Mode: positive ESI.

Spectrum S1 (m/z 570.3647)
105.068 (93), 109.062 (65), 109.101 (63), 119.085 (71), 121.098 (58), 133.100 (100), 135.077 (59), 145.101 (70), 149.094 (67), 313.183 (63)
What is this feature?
Small ions: 145.101 C11H13+, 119.085 C9H11+, 109.101 C8H13+. Formula: undetermined. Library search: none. Retention time: 4.6 min.

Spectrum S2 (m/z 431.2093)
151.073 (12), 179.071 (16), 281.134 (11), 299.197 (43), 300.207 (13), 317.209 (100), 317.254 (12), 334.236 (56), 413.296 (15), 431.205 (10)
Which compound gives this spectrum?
Tentative composition C24H31O7+. This scan alone may not settle the call. Retention time: 4.6 min.

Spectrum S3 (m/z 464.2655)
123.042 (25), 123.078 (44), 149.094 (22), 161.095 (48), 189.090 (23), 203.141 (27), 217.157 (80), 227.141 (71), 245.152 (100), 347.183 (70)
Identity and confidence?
Formula: undetermined. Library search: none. Retention time: 4.6 min.

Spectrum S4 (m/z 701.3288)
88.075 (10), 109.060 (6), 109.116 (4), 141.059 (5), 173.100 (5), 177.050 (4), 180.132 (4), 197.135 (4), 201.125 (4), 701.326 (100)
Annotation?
Formula: undetermined. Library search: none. Retention time: 4.5 min.

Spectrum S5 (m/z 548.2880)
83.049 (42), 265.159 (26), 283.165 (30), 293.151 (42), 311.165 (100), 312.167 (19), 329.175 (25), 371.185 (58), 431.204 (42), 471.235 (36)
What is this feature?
C29H42NO9+; most likely C29H38O9 as [M+NH4]+. No structure assigned. Retention time: 4.5 min.
Ranked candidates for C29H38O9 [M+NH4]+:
CC=C(C)C(=O)OC1C(OC(C)=O)C(C)=CC23OC2(CC(C)C3=O)C(=O)C(C)C(OC(C)=O)C2C1C2(C)C (13%)
not listed (87%)
Assigned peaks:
471.235 C27H35O7+ loss of C2H7NO2
431.204 C24H31O7+
371.185 C22H27O5+
329.175 C20H25O4+
265.159 C19H21O+
83.049 C5H7O+

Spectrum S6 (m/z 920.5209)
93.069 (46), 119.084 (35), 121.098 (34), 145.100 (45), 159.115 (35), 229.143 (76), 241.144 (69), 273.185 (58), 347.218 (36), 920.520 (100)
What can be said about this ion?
Small ions: 145.100 C11H13+, 93.069 C7H9+. Formula: undetermined. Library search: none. Retention time: 4.6 min.

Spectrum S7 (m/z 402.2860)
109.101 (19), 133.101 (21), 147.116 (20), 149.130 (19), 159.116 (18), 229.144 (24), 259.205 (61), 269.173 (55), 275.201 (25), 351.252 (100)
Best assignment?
C21H40NO6+; most likely C21H36O6 as [M+NH4]+. No structure assigned. Retention time: 4.5 min.
Assigned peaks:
275.201 C18H27O2+
269.173 C15H25O4+
259.205 C18H27O+
229.144 C12H21O4+
159.116 C12H15+
147.116 C11H15+
109.101 C8H13+

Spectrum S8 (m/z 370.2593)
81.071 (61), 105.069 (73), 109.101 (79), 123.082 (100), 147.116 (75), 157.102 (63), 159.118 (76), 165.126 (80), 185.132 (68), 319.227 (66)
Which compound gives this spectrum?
Composition C20H36NO5+; not identified further. Retention time: 4.5 min.

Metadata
Species: Euphorbia segetalis
Instrument: Maxis II q-TOF
Study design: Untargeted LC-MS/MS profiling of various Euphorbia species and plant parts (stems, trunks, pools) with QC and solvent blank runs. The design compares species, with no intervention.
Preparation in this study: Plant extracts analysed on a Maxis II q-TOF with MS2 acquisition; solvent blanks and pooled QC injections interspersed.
Data set: Various plant parts
Repository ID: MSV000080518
